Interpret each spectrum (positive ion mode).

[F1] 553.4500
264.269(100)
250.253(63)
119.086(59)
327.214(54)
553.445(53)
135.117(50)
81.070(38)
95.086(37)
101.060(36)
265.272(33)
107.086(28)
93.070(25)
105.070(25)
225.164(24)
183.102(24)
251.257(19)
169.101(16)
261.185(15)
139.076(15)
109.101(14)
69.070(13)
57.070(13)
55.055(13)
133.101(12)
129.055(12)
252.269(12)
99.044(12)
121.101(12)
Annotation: By mass alone: 169.101 C13H13+, 135.117 C10H15+, 129.055 C6H9O3+, 119.086 C9H11+, 109.101 C8H13+, 107.086 C8H11+, 105.070 C8H9+, 101.060 C5H9O2+, 99.044 C5H7O2+, 95.086 C7H11+, 93.070 C7H9+, 81.070 C6H9+, 69.070 C5H9+, 57.070 C4H9+, 55.055 C4H7+. tR 6.3 min.

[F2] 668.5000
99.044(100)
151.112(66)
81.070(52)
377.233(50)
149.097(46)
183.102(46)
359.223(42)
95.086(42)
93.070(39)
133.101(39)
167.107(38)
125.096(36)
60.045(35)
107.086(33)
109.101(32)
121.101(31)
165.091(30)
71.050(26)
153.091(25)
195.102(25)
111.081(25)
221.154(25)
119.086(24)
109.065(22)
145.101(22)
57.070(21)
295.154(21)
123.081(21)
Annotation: By mass alone: 167.107 C10H15O2+, 165.091 C10H13O2+, 153.091 C9H13O2+, 151.112 C10H15O+, 149.097 C10H13O+, 145.101 C11H13+, 119.086 C9H11+, 111.081 C7H11O+, 109.101 C8H13+, 109.065 C7H9O+, 107.086 C8H11+, 99.044 C5H7O2+, 95.086 C7H11+, 93.070 C7H9+, 81.070 C6H9+, 71.050 C4H7O+, 60.045 C2H6NO+, 57.070 C4H9+. Tentative formulas, best first: C38H71NO6P+ (score 0.38, explains 100%). tR 6.3 min.

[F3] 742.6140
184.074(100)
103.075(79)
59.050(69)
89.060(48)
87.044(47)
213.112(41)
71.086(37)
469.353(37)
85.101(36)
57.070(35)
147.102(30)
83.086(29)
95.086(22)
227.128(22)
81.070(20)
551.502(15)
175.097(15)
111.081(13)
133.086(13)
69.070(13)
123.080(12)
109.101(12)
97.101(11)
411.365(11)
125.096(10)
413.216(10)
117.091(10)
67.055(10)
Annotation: By mass alone: 147.102 C7H15O3+, 117.091 C6H13O2+, 111.081 C7H11O+, 109.101 C8H13+, 103.075 C5H11O2+, 97.101 C7H13+, 95.086 C7H11+, 89.060 C4H9O2+, 87.044 C4H7O2+, 85.101 C6H13+, 83.086 C6H11+, 81.070 C6H9+, 71.086 C5H11+, 69.070 C5H9+, 67.055 C5H7+, 59.050 C3H7O+, 57.070 C4H9+. Often a marker: 89.060 (polyethylene glycol unit); isomers are possible. tR 6.3 min.

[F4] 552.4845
89.060(100)
133.086(44)
71.086(32) <C5H11+>
57.070(31) <C4H9+>
85.101(23) <C6H13+>
81.070(22) <C6H9+>
128.017(18)
87.044(17) <C4H7O2+>
177.112(15)
278.284(12) <C19H36N+>
95.086(12) <C7H11+>
69.070(11) <C5H9+>
283.175(10) <C12H27O7+>
205.086(10)
97.101(10) <C7H13+>
535.458(9) <C30H63O7+ (loss of NH3)>
83.086(8) <C6H11+>
159.117(8) <C12H15+>
121.102(8)
131.071(8) <C6H11O3+>
109.101(8) <C8H13+>
447.348(8)
264.268(7) <C18H34N+>
133.101(7)
107.086(7) <C8H11+>
119.086(6) <C9H11+>
151.076(6) <C9H11O2+>
93.070(6) <C7H9+>
Annotation: Likely formula C30H62O7 ([M+NH4]+, ion C30H66NO7+). Estimated probability 0.70. tR 6.2 min.
Possible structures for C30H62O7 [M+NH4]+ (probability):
- CCCCCCCCCCCCCCCCCCOCCOCCOCCOCCOCCOCCO 38%
- not listed 62%

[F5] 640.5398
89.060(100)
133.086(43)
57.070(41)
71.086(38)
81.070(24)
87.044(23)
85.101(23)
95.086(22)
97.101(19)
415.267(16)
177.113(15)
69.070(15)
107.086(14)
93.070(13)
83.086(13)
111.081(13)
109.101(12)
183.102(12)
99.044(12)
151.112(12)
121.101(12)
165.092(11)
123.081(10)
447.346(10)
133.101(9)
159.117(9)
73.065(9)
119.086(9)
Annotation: By mass alone: 165.092 C10H13O2+, 159.117 C12H15+, 151.112 C10H15O+, 119.086 C9H11+, 111.081 C7H11O+, 109.101 C8H13+, 107.086 C8H11+, 99.044 C5H7O2+, 97.101 C7H13+, 95.086 C7H11+, 93.070 C7H9+, 89.060 C4H9O2+, 87.044 C4H7O2+, 85.101 C6H13+, 83.086 C6H11+, 81.070 C6H9+, 73.065 C4H9O+, 71.086 C5H11+, 69.070 C5H9+, 57.070 C4H9+. Often a marker: 89.060 (polyethylene glycol unit); isomers are possible. tR 6.2 min.

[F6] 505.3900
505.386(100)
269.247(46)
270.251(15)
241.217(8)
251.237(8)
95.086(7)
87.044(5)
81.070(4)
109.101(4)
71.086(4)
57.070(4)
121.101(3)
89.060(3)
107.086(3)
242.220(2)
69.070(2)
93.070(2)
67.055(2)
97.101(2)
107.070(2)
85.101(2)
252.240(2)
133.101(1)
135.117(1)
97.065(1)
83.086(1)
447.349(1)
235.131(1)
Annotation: By mass alone: 109.101 C8H13+, 107.086 C8H11+, 95.086 C7H11+, 89.060 C4H9O2+, 87.044 C4H7O2+, 81.070 C6H9+, 71.086 C5H11+, 69.070 C5H9+, 57.070 C4H9+. tR 6.3 min.

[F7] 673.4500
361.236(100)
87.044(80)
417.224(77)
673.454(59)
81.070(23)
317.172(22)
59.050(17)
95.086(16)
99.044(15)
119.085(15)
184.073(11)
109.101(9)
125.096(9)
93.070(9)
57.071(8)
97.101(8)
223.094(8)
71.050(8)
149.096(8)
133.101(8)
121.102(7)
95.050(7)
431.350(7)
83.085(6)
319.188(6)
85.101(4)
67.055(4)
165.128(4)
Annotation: By mass alone: 149.096 C10H13O+, 119.085 C9H11+, 109.101 C8H13+, 99.044 C5H7O2+, 97.101 C7H13+, 95.086 C7H11+, 95.050 C6H7O+, 93.070 C7H9+, 87.044 C4H7O2+, 83.085 C6H11+, 81.070 C6H9+, 71.050 C4H7O+, 59.050 C3H7O+, 57.071 C4H9+. tR 6.3 min.

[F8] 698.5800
103.075(100) <C5H11O2+>
59.050(66) <C3H7O+>
89.060(50)
57.070(37) <C4H9+>
71.086(35) <C5H11+>
87.044(35) <C4H7O2+>
85.101(34) <C6H13+>
147.102(33) <C7H15O3+>
81.070(21) <C6H9+>
151.112(18) <C10H15O+>
95.086(18) <C7H11+>
149.096(16) <C10H13O+>
93.070(15) <C7H9+>
262.253(14) <C18H32N+>
109.101(14) <C8H13+>
99.044(14) <C5H7O2+>
133.086(13)
133.101(13)
83.086(13) <C6H11+>
119.086(12) <C9H11+>
107.086(12) <C8H11+>
73.065(11) <C4H9O+>
447.347(10)
125.096(10)
121.101(10)
159.117(9) <C12H15+>
69.070(9) <C5H9+>
123.117(9) <C9H15+>
Annotation: Ion formula probably C37H80NO10+. Estimated probability 0.67. tR 6.4 min.
Possible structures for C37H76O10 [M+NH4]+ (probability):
- CCCCCCCCCCCCCCCCCCOCCOCCOCCOCCOCCOCCOCCOCCOCCOC 38%
- not listed 62%

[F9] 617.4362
617.438(100) <C35H62NaO7+ (precursor)>
333.167(37) <C17H26NaO5+>
361.198(14) <C19H30NaO5+>
95.086(10) <C7H11+>
81.070(9) <C6H9+>
227.128(8) <C12H19O4+>
57.070(7) <C4H9+>
83.086(7) <C6H11+>
109.101(6) <C8H13+>
87.044(5) <C4H7O2+>
97.101(5) <C7H13+>
71.086(5) <C5H11+>
125.096(5)
295.262(5) <C17H36NaO2+>
85.101(4) <C6H13+>
99.044(4) <C5H7O2+>
107.085(4) <C8H11+>
121.101(4)
189.112(4) <C9H17O4+>
105.070(4) <C8H9+>
411.350(4)
93.070(4) <C7H9+>
89.060(3)
447.348(3) <C28H47O4+>
123.116(3) <C9H15+>
133.102(3)
334.170(2)
67.055(2) <C5H7+>
Annotation: Ion formula probably C35H62NaO7+. This scan alone may not settle the call. Estimated probability 0.58. tR 6.3 min.

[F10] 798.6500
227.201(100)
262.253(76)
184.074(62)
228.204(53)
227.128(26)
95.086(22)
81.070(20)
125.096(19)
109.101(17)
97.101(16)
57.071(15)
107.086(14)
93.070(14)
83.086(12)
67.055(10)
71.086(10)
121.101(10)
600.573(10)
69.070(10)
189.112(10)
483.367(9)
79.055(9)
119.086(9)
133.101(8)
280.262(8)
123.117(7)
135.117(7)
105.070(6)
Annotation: By mass alone: 135.117 C10H15+, 123.117 C9H15+, 119.086 C9H11+, 109.101 C8H13+, 107.086 C8H11+, 105.070 C8H9+, 97.101 C7H13+, 95.086 C7H11+, 93.070 C7H9+, 83.086 C6H11+, 81.070 C6H9+, 79.055 C6H7+, 71.086 C5H11+, 69.070 C5H9+, 67.055 C5H7+, 57.071 C4H9+. tR 6.4 min.

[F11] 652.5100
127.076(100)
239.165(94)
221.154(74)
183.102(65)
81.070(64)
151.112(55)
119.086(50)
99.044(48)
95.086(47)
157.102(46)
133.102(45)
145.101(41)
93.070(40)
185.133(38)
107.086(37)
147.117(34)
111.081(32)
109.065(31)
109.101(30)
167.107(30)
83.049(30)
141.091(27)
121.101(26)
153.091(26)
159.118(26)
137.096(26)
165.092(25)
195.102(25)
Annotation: By mass alone: 165.092 C10H13O2+, 157.102 C12H13+, 153.091 C9H13O2+, 151.112 C10H15O+, 147.117 C11H15+, 145.101 C11H13+, 141.091 C8H13O2+, 137.096 C9H13O+, 127.076 C7H11O2+, 119.086 C9H11+, 111.081 C7H11O+, 109.101 C8H13+, 109.065 C7H9O+, 107.086 C8H11+, 99.044 C5H7O2+, 95.086 C7H11+, 93.070 C7H9+, 83.049 C5H7O+, 81.070 C6H9+. tR 6.3 min.

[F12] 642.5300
313.273(100) <C19H37O3+>
109.101(73) <C8H13+>
507.404(73)
95.086(70) <C7H11+>
81.070(66) <C6H9+>
57.070(61) <C4H9+>
467.373(58) <C28H51O5+>
71.086(57) <C5H11+>
67.055(49) <C5H7+>
93.070(42) <C7H9+>
83.086(37) <C6H11+>
85.101(35) <C6H13+>
107.086(32) <C8H11+>
69.070(29) <C5H9+>
97.101(28) <C7H13+>
227.128(28) <C12H19O4+>
121.101(25)
73.029(25) <C3H5O2+>
125.096(22)
119.086(21) <C9H11+>
133.101(21)
277.216(20) <C18H29O2+>
55.055(19) <C4H7+>
111.081(18) <C7H11O+>
147.117(18) <C11H15+>
123.117(17) <C9H15+>
151.112(17) <C10H15O+>
135.117(16) <C10H15+>
Annotation: Ion formula probably C37H72NO7+. Estimated probability 0.69. tR 6.3 min.

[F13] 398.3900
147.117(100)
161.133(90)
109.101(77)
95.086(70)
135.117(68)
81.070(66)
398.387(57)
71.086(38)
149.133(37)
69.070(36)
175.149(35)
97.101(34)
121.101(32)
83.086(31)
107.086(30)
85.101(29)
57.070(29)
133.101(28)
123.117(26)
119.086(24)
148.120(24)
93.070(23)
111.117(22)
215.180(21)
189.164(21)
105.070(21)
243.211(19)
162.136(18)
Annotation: By mass alone: 161.133 C12H17+, 149.133 C11H17+, 147.117 C11H15+, 135.117 C10H15+, 123.117 C9H15+, 119.086 C9H11+, 111.117 C8H15+, 109.101 C8H13+, 107.086 C8H11+, 105.070 C8H9+, 97.101 C7H13+, 95.086 C7H11+, 93.070 C7H9+, 85.101 C6H13+, 83.086 C6H11+, 81.070 C6H9+, 71.086 C5H11+, 69.070 C5H9+, 57.070 C4H9+. tR 6.3 min.

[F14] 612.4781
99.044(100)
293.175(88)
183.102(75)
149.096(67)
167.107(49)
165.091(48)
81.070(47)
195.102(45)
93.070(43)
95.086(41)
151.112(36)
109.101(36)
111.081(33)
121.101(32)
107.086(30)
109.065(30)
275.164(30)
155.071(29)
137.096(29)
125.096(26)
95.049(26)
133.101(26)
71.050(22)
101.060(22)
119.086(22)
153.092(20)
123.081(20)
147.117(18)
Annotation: By mass alone: 155.071 C8H11O3+, 153.092 C9H13O2+, 151.112 C10H15O+, 149.096 C10H13O+, 147.117 C11H15+, 137.096 C9H13O+, 119.086 C9H11+, 111.081 C7H11O+, 109.101 C8H13+, 109.065 C7H9O+, 107.086 C8H11+, 101.060 C5H9O2+, 99.044 C5H7O2+, 95.086 C7H11+, 95.049 C6H7O+, 93.070 C7H9+, 81.070 C6H9+, 71.050 C4H7O+. tR 6.3 min.

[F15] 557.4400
557.440(100) <C30H62NaO7+ (precursor)>
87.044(29) <C4H7O2+>
81.070(26) <C6H9+>
209.117(22) <C12H17O3+>
191.107(16) <C12H15O2+>
167.107(15) <C10H15O2+>
99.044(13) <C5H7O2+>
95.086(10) <C7H11+>
109.102(9) <C8H13+>
149.096(8) <C10H13O+>
163.112(8) <C11H15O+>
107.086(8) <C8H11+>
101.060(8) <C5H9O2+>
275.163(7)
93.070(7) <C7H9+>
179.107(7) <C11H15O2+>
71.086(6) <C5H11+>
59.050(6) <C3H7O+>
131.086(6) <C10H11+>
83.049(6) <C5H7O+>
210.121(6)
121.101(6)
97.101(5) <C7H13+>
109.065(5) <C7H9O+>
97.065(5) <C6H9O+>
127.076(5) <C7H11O2+>
95.049(5) <C6H7O+>
521.420(5)
Annotation: Tentatively CCCCCCCCCCCCCCCCCCOCCOCCOCCOCCOCCOCCO or a related isomer (C30H62O7, [M+Na]+). Class: Organooxygen compounds. This ion alone may not settle the call. Estimated probability 0.55. tR 6.3 min.

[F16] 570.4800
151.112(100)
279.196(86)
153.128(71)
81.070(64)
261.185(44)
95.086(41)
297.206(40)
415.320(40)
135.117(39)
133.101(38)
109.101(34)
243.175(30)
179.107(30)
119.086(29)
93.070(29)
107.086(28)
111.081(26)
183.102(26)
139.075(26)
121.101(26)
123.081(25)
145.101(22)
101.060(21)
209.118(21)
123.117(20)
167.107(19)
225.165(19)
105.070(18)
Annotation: By mass alone: 167.107 C10H15O2+, 153.128 C10H17O+, 151.112 C10H15O+, 145.101 C11H13+, 135.117 C10H15+, 123.117 C9H15+, 119.086 C9H11+, 111.081 C7H11O+, 109.101 C8H13+, 107.086 C8H11+, 105.070 C8H9+, 101.060 C5H9O2+, 95.086 C7H11+, 93.070 C7H9+, 81.070 C6H9+. tR 6.3 min.

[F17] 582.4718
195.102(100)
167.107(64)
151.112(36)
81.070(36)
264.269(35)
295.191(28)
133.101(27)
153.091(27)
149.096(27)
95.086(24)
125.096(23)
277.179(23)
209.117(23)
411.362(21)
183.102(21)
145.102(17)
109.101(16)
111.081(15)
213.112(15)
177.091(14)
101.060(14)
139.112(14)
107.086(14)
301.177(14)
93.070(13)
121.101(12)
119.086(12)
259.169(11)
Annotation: Tentative formulas, best first: C34H64NO6+ (score 0.62, explains 92%). If right, neutral C34H60O6, [M+NH4]+. Under C34H64NO6+: fragments: 295.191 C17H27O4+, 277.179 C17H25O3+, 264.269 C18H34N+, 259.169 C17H23O2+, 213.112 C11H17O4+, 209.117 C12H17O3+, 195.102 C11H15O3+, 183.102 C10H15O3+, 177.091 C11H13O2+, 167.107 C10H15O2+, 153.091 C9H13O2+, 151.112 C10H15O+, 149.096 C10H13O+, 145.102 C11H13+, 139.112 C9H15O+, 119.086 C9H11+, 111.081 C7H11O+, 109.101 C8H13+, 107.086 C8H11+, 101.060 C5H9O2+, 95.086 C7H11+, 93.070 C7H9+, 81.070 C6H9+. tR 6.4 min.

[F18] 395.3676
395.368(100) <C29H47+ (precursor)>
145.101(76) <C11H13+>
81.070(71) <C6H9+>
159.117(68) <C12H15+>
133.101(49)
147.117(41) <C11H15+>
95.086(40) <C7H11+>
71.086(29) <C5H11+>
57.070(28) <C4H9+>
69.070(26) <C5H9+>
109.101(24) <C8H13+>
105.070(23) <C8H9+>
85.101(22) <C6H13+>
173.133(22) <C13H17+>
107.086(22) <C8H11+>
83.086(21) <C6H11+>
97.101(20) <C7H13+>
131.086(20) <C10H11+>
111.117(17) <C8H15+>
93.070(17) <C7H9+>
161.133(15) <C12H17+>
123.117(15) <C9H15+>
119.086(14) <C9H11+>
157.102(14) <C12H13+>
67.055(13) <C5H7+>
121.101(13)
135.117(12) <C10H15+>
199.148(12) <C15H19+>
Annotation: Likely formula C29H50O2 ([M+H-2H2O]+, ion C29H47+). Class: Steroids and steroid derivatives. Estimated probability 0.86. tR 6.3 min.

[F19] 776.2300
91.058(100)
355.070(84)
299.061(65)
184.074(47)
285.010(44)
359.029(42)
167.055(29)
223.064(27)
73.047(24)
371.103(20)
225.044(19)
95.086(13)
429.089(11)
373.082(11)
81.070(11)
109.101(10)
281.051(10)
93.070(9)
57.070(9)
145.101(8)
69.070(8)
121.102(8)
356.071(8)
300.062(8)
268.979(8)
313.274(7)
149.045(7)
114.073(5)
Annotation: Likely siloxane background ion. Estimated probability 0.95. tR 6.4 min.

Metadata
Source: Homo sapiens
Instrument: Q Exactive
Study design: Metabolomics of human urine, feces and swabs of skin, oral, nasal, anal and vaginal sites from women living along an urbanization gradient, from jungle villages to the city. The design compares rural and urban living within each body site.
This injection: material: arm skin; extract: ethanol-water (9:1); method: C18 positive ESI, Q Exactive; clinical group: healthy
Project: Amerindians UrbanizationGradient
Accession: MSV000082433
